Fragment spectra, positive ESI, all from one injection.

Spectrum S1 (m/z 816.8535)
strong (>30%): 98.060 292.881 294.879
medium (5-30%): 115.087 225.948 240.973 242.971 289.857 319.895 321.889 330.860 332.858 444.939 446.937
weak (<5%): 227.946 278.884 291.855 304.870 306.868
By mass alone: 115.087 C5H11N2O+, 98.060 C5H8NO+.

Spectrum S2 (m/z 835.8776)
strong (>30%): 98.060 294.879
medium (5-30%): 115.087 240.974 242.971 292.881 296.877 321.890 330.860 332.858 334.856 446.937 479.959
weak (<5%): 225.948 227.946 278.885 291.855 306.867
By mass alone: 115.087 C5H11N2O+, 98.060 C5H8NO+.

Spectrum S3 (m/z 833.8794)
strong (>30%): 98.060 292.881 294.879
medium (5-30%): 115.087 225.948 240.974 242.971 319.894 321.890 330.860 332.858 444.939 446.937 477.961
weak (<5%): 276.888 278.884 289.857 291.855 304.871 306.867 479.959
By mass alone: 115.087 C5H11N2O+, 98.060 C5H8NO+.

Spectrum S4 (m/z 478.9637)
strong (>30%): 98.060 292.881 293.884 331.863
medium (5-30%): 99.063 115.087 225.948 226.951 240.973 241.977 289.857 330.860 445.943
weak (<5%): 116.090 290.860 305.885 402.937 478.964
C15H18Br2N3O5+; most likely C15H17Br2N3O5 as [M+H]+. No structure assigned. What was isolated is the M+1 isotope of that ion. (p = 0.78).

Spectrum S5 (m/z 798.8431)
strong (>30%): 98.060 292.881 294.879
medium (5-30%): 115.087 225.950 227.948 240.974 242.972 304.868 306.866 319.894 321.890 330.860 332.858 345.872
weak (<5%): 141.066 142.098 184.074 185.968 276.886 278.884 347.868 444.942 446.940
By mass alone: 115.087 C5H11N2O+, 98.060 C5H8NO+.

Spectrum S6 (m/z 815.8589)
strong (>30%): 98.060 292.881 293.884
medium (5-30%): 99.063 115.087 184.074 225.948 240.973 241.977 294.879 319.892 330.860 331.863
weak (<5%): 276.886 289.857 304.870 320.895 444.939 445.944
By mass alone: 115.087 C5H11N2O+, 98.060 C5H8NO+.

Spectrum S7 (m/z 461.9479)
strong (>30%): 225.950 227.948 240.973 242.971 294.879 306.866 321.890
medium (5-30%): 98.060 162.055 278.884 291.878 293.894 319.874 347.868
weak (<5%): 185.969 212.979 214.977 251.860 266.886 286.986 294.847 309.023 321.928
Likely inorganic or metal-containing ion. (p = 0.80).

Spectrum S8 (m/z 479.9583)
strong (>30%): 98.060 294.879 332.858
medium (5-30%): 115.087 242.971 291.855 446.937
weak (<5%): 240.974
Likely inorganic or metal-containing ion. (p = 0.80).

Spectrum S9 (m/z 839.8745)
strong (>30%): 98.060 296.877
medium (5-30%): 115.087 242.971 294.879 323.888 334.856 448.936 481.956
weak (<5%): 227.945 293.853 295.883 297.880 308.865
By mass alone: 115.087 C5H11N2O+, 98.060 C5H8NO+.

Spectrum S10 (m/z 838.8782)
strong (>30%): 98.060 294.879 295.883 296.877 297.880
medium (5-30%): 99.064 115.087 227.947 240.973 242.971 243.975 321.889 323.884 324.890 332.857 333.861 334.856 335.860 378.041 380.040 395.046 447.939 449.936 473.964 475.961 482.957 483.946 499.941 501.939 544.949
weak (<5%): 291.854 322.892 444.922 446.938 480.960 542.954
By mass alone: 115.087 C5H11N2O+, 98.060 C5H8NO+.

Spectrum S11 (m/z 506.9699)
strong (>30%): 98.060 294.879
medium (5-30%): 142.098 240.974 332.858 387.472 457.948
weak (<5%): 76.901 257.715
By mass alone: 142.098 C6H12N3O+, 98.060 C5H8NO+.

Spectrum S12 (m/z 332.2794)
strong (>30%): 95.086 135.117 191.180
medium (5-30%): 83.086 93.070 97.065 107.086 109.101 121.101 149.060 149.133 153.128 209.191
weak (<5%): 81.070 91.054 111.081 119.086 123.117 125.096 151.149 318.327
C18H38NO4+; most likely C18H34O4 as [M+NH4]+. No structure assigned. (p = 0.89).
Peak assignments: 153.128 = C10H17O+ loss of C8H21NO3 | 149.133 = C11H17+ loss of C7H21NO4 | 135.117 = C10H15+ loss of C8H23NO4 | 123.117 = C9H15+ | 121.101 = C9H13+ | 119.086 = C9H11+ | 109.101 = C8H13+ | 107.086 = C8H11+ | 97.065 = C6H9O+ | 95.086 = C7H11+ | 93.070 = C7H9+ | 83.086 = C6H11+
Structure candidates for C18H34O4 [M+NH4]+, most likely first: 29% CC(C)CC(C)(C#CC(C)(CC(C)C)OCCO)OCCO | 71% something else

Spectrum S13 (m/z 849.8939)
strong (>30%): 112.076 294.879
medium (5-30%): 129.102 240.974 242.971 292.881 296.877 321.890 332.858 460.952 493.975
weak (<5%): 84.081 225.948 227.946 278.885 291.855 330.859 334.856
By mass alone: 129.102 C6H13N2O+, 112.076 C6H10NO+.

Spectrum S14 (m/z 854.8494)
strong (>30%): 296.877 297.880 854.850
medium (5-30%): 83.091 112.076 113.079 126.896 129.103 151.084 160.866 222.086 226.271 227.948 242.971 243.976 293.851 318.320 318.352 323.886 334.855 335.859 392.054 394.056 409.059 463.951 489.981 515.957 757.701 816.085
By mass alone: 129.103 C6H13N2O+, 112.076 C6H10NO+.

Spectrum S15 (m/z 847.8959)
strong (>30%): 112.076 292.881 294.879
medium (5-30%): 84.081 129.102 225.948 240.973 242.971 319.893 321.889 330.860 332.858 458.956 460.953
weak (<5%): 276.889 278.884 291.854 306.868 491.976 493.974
By mass alone: 129.102 C6H13N2O+, 112.076 C6H10NO+, 84.081 C5H10N+.

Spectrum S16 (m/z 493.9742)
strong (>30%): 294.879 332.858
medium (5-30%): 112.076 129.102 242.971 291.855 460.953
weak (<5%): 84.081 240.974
Likely inorganic or metal-containing ion. (p = 0.80).

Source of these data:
Instrument: Q Exactive
Preparation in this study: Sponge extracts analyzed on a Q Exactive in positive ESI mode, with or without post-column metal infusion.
Material: sponge extract
Method: positive mode, V/Ca/Mg infusion
Study: 06102022 QE pos-mode
Tags: sponge, metal, halogen
Accession: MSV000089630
